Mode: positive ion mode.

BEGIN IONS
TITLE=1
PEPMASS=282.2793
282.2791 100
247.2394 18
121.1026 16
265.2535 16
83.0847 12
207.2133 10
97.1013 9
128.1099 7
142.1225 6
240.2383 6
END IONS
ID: Fragments: 265.2535 C18H33O+, 142.1225 C8H16NO+, 97.1013 C7H13+, 83.0847 C6H11+. Ion formula C18H36NO+; adduct and structure open. Observed at 7.2 min.

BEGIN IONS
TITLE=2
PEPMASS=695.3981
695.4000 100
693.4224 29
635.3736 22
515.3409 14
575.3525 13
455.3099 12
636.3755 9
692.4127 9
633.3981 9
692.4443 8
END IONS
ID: Tentative composition C35H60NaO12+. This scan alone may not settle the call. Observed at 7.0 min.

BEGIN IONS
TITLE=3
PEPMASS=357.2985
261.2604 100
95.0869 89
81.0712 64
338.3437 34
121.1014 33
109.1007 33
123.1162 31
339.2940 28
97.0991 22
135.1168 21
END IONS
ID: Tentative composition C21H41O4+. This scan alone may not settle the call. Observed at 7.1 min.

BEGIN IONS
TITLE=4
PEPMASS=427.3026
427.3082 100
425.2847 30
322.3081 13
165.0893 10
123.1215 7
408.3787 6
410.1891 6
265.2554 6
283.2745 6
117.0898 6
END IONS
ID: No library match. No confident formula. Observed at 7.5 min.

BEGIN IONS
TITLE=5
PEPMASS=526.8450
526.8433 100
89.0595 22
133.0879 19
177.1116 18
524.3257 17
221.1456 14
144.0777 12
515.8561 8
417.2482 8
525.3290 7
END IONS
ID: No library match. No confident formula. Low-mass fragments fit 89.0595 C4H9O2+. Possible markers: 89.0595 (polyethylene glycol unit). Observed at 7.0 min.

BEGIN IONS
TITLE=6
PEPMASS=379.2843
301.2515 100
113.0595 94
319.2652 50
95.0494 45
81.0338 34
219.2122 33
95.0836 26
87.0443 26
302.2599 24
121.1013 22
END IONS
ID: Fragment formulas: 301.2515 C21H33O+, 121.1013 C9H13+, 113.0595 C6H9O2+, 95.0494 C6H7O+, 87.0443 C4H7O2+, 81.0338 C5H5O+. C23H39O4+; most likely C23H38O4 as [M+H]+. No structure assigned. Observed at 7.1 min.
Possible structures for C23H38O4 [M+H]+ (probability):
  Persenone A, CCCCCC=CCC=CCCCCCC=CC(=O)CC(O)COC(C)=O (0.51)
  not listed (0.49)

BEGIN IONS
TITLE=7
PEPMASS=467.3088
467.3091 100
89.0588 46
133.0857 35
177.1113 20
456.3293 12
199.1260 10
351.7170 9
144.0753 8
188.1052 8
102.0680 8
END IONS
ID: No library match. No confident formula. Low-mass fragments fit 89.0588 C4H9O2+. Possible markers: 89.0588 (polyethylene glycol unit). Observed at 7.4 min.

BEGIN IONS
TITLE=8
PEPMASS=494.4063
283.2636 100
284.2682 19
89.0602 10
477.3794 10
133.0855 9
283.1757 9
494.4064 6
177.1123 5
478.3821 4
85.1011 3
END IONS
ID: Assigned ions: 477.3794 C26H53O7+, 283.1757 C12H27O7+. Ion formula C26H56NO7+; adduct and structure open. Some main peaks are unassigned, so the spectrum may be mixed. Observed at 7.6 min.

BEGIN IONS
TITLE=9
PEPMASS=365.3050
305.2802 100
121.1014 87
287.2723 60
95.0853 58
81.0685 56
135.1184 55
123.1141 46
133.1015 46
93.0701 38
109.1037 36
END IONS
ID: Ion formula C23H41O3+; adduct and structure open. This scan alone may not settle the call. Some main peaks are unassigned, so the spectrum may be mixed. Observed at 7.2 min.

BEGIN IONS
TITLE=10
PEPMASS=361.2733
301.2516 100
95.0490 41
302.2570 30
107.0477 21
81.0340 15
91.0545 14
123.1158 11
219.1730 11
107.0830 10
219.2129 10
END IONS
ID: Ion formula C23H37O3+; adduct and structure open. This scan alone may not settle the call. Observed at 7.1 min.
Possible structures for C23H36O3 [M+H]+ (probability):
  3alpha-Acetyloxy-5alpha-pregnan-20-one, CC(=O)OC1CCC2(C)C(CCC3C2CCC2(C)C(C(C)=O)CCC32)C1 (0.13)
  CC(=O)OC1CCC2C3CCC4CC(C(C)=O)CCC4(C)C3CCC12C (0.07)
  CCC1CCC2C3CCC4CC(OC(C)=O)CCC4(C)C3C(=O)CC12C (0.07)
  not listed (0.73)

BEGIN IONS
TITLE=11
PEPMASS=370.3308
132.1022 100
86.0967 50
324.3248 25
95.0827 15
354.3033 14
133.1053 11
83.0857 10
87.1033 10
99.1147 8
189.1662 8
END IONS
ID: Ion formula C22H44NO3+; adduct and structure open. This scan alone may not settle the call. Observed at 7.5 min.

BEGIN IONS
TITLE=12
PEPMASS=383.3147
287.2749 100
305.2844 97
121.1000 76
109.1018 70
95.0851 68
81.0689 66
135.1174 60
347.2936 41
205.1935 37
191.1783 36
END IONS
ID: Assigned ions: 305.2844 C21H37O+, 135.1174 C10H15+, 121.1000 C9H13+, 109.1018 C8H13+, 95.0851 C7H11+, 81.0689 C6H9+. C23H43O4+; most likely C23H42O4 as [M+H]+. No structure assigned. Likely class: Fatty Acyls. Observed at 7.2 min.
Possible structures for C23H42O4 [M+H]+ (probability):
  2,4-dihydroxyhenicosa-12,15-dienyl acetate, CCCCCC=CCC=CCCCCCCCC(O)CC(O)COC(C)=O (0.37)
  not listed (0.63)

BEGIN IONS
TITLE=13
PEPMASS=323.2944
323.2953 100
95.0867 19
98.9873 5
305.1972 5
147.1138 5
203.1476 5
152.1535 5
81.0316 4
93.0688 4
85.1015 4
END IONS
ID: Peaks explained: 93.0688 C7H9+, 85.1015 C6H13+. Ion formula C21H39O2+; adduct and structure open. Observed at 7.2 min.

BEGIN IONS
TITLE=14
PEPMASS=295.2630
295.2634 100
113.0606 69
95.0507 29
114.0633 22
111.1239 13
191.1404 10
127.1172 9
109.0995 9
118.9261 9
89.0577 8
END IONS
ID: C19H35O2+; most likely C19H34O2 as [M+H]+. No structure assigned. Observed at 7.4 min.

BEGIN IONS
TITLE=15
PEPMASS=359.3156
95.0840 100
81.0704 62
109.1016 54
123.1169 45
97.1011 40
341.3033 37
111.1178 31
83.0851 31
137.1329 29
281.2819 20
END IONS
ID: C21H43O4+; most likely C21H42O4 as [M+H]+. No structure assigned. Likely class: Fatty Acyls. Observed at 7.5 min.
Possible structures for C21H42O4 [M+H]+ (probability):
  CCCCCCCCCCCCCCCC(O)CC(O)COC(C)=O (in silico) (0.15)
  not listed (0.85)

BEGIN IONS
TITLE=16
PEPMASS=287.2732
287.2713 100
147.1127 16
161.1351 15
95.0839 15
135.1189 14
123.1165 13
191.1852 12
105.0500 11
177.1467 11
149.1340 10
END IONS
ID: Tentative composition C21H35+. Observed at 7.2 min.

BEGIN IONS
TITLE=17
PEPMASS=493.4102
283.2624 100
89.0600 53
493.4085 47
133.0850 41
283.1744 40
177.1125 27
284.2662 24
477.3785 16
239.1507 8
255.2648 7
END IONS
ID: Fragments: 477.3785 C26H53O7+, 283.1744 C12H27O7+. C27H57O7+; most likely C27H56O7 as [M+H]+. No structure assigned. Likely class: Organooxygen compounds. Observed at 7.6 min.
Possible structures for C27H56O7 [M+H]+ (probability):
  CCCCCCCCCCCCCCCOCCOCCOCCOCCOCCOCCO (0.45)
  not listed (0.55)

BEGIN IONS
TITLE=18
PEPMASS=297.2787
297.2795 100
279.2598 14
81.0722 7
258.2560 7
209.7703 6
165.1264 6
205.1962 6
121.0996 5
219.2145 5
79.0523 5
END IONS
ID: C19H37O2+; most likely C19H36O2 as [M+H]+. No structure assigned. Observed at 7.1 min.

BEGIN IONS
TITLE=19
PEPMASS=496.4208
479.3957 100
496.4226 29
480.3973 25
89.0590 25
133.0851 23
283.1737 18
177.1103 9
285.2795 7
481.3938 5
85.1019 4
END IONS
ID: Fragments: 479.3957 C26H55O7+, 283.1737 C12H27O7+, 85.1019 C6H13+. Tentatively 3,6,9,12,15,18-Hexaoxadotriacontan-1-ol, CCCCCCCCCCCCCCOCCOCCOCCOCCOCCOCCO or a related isomer (C26H54O7, [M+NH4]+). Likely class: Organooxygen compounds. Observed at 7.3 min.
Possible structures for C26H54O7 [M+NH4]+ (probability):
  3,6,9,12,15,18-Hexaoxadotriacontan-1-ol, CCCCCCCCCCCCCCOCCOCCOCCOCCOCCOCCO (0.67)
  not listed (0.33)

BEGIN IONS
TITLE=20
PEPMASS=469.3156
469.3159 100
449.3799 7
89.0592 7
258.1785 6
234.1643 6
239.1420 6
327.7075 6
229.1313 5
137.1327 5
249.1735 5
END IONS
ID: Tentative composition C26H45O7+. This scan alone may not settle the call. Observed at 7.5 min.

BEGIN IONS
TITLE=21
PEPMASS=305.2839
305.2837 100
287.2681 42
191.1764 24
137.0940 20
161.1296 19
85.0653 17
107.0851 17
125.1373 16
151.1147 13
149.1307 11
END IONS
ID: Peaks explained: 107.0851 C8H11+, 85.0653 C5H9O+. Ion formula C21H37O+; adduct and structure open. Observed at 7.2 min.

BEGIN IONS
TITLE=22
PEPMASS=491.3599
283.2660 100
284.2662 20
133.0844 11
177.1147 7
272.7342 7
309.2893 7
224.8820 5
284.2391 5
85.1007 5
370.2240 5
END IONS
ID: Ion formula C26H51O8+; adduct and structure open. This scan alone may not settle the call. Some main peaks are unassigned, so the spectrum may be mixed. Observed at 7.5 min.

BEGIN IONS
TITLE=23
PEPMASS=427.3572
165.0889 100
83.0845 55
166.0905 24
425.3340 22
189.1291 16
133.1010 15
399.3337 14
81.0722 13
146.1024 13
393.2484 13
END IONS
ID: C29H47O2+; most likely C29H46O2 as [M+H]+. No structure assigned. Observed at 7.4 min.

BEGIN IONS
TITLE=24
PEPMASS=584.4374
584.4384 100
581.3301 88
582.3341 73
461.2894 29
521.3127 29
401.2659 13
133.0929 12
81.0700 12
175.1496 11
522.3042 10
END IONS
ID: Tentative composition C29H62NO10+. This scan alone may not settle the call. Some main peaks are unassigned, so the spectrum may be mixed. Observed at 7.0 min.

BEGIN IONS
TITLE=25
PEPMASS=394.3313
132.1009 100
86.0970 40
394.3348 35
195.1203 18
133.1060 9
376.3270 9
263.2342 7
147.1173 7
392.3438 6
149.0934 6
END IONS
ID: C24H44NO3+; most likely C24H43NO3 as [M+H]+. No structure assigned. Likely class: Carboxylic acids and derivatives. This scan alone may not settle the call. Observed at 7.3 min.

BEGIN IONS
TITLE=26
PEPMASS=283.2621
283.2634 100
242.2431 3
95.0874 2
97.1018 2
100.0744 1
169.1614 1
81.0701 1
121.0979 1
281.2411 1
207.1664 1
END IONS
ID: Assigned ions: 97.1018 C7H13+, 81.0701 C6H9+. C18H35O2+; most likely C18H34O2 as [M+H]+. No structure assigned. Observed at 7.5 min.

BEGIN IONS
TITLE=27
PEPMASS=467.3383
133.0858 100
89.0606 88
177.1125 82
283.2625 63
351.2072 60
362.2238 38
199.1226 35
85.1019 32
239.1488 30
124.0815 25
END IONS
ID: Tentative composition C27H47O6+. This scan alone may not settle the call. Observed at 7.4 min.

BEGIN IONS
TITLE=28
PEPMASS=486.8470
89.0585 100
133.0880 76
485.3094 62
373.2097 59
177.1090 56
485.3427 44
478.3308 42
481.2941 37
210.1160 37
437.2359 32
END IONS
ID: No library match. No confident formula. Low-mass fragments fit 89.0585 C4H9O2+. Possible markers: 89.0585 (polyethylene glycol unit). Observed at 7.4 min.

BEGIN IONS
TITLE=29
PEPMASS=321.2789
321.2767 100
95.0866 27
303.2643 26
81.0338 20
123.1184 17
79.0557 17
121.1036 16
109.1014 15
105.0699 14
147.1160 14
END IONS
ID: Assigned ions: 109.1014 C8H13+, 105.0699 C8H9+, 81.0338 C5H5O+. Ion formula C21H37O2+; adduct and structure open. Observed at 7.3 min.

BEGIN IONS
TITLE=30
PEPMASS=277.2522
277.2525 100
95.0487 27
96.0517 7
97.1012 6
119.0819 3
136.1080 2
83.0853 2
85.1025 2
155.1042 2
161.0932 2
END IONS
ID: Fragments: 97.1012 C7H13+, 95.0487 C6H7O+. C19H33O+; most likely C19H32O as [M+H]+. No structure assigned. Observed at 7.3 min.
Possible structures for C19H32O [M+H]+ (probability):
  10-methyldodecoxybenzene, CCC(C)CCCCCCCCCOc1ccccc1 (0.14)
  2-[(E)-pentadec-1-enyl]furan, CCCCCCCCCCCCCC=Cc1ccco1 (0.05)
  4-methyldodecoxybenzene, CCCCCCCCC(C)CCCOc1ccccc1 (0.03)
  not listed (0.78)

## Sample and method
Species: Homo sapiens
Mass spectrometer: maXis
Study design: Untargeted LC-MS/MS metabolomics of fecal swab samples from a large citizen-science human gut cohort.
Clinical group: healthy
Material: feces
Extract: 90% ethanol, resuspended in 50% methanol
Title: AmericanGut3K dataset
Keywords: Fecal
MassIVE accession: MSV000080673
